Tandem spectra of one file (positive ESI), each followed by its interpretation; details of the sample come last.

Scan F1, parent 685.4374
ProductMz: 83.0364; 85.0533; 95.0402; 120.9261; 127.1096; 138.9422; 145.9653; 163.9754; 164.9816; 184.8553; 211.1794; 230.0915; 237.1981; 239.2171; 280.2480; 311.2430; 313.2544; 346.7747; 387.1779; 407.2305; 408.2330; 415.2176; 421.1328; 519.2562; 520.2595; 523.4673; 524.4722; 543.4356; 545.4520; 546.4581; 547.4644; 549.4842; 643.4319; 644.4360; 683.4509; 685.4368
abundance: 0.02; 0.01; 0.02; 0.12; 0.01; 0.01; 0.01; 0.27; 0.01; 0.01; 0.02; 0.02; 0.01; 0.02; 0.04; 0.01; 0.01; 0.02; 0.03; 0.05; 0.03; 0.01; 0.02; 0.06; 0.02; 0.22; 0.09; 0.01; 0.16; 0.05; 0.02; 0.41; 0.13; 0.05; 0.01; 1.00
Ion formula probably C42H63NaO4P+. This ion alone may not settle the call. Observed at 6.9 min.

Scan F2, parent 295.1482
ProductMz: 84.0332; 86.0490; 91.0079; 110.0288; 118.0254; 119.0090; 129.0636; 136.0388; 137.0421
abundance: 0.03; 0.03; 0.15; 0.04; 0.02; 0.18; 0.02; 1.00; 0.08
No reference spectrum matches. Ranked ion formulas (unconfirmed): C15H23N2O2S+ 0.17. Observed at 1.9 min.

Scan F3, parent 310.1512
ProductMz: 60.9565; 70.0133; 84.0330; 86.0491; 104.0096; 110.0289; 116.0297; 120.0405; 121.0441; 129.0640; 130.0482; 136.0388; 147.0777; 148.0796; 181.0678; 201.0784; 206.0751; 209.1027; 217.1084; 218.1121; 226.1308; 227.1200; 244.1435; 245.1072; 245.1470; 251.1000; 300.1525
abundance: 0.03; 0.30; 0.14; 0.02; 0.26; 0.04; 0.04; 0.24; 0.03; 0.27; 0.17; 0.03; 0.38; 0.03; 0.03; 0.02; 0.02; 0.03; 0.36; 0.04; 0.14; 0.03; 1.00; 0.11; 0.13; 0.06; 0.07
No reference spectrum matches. Formula: undetermined. Observed at 2.7 min.

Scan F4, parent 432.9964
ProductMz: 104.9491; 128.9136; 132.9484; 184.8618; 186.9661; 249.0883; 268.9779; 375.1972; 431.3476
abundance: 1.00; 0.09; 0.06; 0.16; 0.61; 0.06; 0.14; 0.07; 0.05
Reads as inorganic or metal-containing ion. Observed at 6.2 min.

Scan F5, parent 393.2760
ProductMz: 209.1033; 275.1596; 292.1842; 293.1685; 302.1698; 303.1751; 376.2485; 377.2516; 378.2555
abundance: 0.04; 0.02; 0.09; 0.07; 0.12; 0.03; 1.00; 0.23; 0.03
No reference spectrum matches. Ranked ion formulas (unconfirmed): C22H37N2O4+ 0.79. Neutral losses: NH3 to 376.2485. Observed at 4.5 min.

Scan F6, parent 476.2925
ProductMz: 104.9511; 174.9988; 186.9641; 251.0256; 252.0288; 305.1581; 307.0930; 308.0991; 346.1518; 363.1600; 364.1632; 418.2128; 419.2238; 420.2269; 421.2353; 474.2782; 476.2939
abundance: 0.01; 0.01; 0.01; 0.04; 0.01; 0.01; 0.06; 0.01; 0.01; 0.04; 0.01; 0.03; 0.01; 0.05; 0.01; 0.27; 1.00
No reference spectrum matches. Ranked ion formulas (unconfirmed): C29H38N3O3+ 0.21. Neutral losses: C4H8 to 420.2269. Observed at 5.8 min.

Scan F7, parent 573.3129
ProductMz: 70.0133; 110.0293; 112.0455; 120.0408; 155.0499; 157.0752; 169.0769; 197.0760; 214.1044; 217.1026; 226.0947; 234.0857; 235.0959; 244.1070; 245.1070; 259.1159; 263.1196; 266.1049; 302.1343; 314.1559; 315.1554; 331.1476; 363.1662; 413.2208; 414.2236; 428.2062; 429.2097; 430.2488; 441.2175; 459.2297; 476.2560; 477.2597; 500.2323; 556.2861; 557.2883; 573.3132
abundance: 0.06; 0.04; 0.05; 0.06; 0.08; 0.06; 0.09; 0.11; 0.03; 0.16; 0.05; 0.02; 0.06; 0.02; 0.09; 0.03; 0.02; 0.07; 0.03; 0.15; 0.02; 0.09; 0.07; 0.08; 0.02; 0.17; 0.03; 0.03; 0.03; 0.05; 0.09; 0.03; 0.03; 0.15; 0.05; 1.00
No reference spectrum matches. Ranked ion formulas (unconfirmed): C30H45N4O5S+ 0.38. Neutral losses: NH3 to 556.2861. Observed at 2.5 min.

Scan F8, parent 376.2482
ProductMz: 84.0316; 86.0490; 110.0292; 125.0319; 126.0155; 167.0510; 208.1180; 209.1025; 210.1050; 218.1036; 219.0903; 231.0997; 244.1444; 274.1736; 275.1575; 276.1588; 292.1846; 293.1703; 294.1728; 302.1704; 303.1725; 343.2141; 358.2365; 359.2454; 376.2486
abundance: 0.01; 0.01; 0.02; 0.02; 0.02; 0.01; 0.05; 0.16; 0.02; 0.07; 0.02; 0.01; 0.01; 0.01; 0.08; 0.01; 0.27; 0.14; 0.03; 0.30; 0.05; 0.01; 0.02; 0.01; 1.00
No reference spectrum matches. Ranked ion formulas (unconfirmed): C17H34N3O6+ 0.08. Observed at 4.4 min.

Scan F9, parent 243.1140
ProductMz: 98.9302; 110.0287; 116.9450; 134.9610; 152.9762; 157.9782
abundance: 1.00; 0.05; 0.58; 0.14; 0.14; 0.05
Reads as inorganic or metal-containing ion. Observed at 5.0 min.

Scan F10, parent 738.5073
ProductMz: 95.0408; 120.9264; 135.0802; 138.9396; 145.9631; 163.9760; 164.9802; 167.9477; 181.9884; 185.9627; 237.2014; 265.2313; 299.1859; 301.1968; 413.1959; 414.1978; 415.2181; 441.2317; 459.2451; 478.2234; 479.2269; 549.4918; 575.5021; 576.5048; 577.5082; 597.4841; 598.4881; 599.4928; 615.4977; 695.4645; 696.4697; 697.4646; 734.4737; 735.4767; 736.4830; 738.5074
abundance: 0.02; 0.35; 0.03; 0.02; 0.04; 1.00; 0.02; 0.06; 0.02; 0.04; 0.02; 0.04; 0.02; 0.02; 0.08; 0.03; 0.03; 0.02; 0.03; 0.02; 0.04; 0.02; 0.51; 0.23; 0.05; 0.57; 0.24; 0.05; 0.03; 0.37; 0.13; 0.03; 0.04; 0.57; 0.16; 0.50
Ion formula probably C41H73NO8P+. Observed at 7.0 min.

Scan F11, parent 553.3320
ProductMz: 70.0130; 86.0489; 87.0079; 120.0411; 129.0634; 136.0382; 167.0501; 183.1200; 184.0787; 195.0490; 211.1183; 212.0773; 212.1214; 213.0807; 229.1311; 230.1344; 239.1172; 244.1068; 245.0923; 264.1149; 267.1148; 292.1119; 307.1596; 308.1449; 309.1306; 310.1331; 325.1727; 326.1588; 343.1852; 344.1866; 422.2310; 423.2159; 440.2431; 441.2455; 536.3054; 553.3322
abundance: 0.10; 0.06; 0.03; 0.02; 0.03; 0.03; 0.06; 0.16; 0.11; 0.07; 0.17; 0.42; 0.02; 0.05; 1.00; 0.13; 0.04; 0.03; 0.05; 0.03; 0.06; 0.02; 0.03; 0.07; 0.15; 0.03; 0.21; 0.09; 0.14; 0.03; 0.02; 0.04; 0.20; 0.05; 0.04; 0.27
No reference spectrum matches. Ranked ion formulas (unconfirmed): C29H49N2O6S+ 0.21. Observed at 2.8 min.

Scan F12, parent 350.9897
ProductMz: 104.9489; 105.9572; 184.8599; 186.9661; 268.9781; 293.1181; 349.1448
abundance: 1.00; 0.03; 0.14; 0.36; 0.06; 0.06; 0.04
Reads as inorganic or metal-containing ion. Observed at 6.1 min.

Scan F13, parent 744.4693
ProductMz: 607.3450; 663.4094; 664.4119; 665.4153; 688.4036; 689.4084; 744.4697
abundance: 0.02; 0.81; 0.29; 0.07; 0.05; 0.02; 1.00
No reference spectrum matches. Ranked ion formulas (unconfirmed): C40H67NNaO10+ 0.17. Observed at 6.7 min.

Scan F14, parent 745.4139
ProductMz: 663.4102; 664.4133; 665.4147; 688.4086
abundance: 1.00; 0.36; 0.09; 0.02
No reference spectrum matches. Ranked ion formulas (unconfirmed): C48H57O7+ 0.20. Observed at 6.8 min.

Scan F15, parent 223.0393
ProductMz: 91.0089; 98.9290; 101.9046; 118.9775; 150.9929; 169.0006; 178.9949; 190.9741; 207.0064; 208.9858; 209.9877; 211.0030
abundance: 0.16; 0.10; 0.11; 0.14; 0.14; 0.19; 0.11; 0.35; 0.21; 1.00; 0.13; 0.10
Reads as inorganic or metal-containing ion. Observed at 4.8 min.

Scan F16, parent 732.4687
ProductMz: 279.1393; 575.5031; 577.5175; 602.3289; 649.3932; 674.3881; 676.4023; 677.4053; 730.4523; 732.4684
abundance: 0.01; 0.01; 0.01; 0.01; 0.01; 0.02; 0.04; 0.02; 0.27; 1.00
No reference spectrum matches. Ranked ion formulas (unconfirmed): C39H67NNaO10+ 0.13. Neutral losses: C4H8 to 676.4023. Observed at 6.6 min.

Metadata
MS platform: impact HD
Study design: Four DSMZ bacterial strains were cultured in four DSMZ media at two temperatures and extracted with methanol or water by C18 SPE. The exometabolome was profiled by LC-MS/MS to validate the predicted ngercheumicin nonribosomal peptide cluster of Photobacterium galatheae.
Extract: methanol
Setting: growth temperature 28 C
Run type: medium control
Medium: DSMZ medium 535
Dataset: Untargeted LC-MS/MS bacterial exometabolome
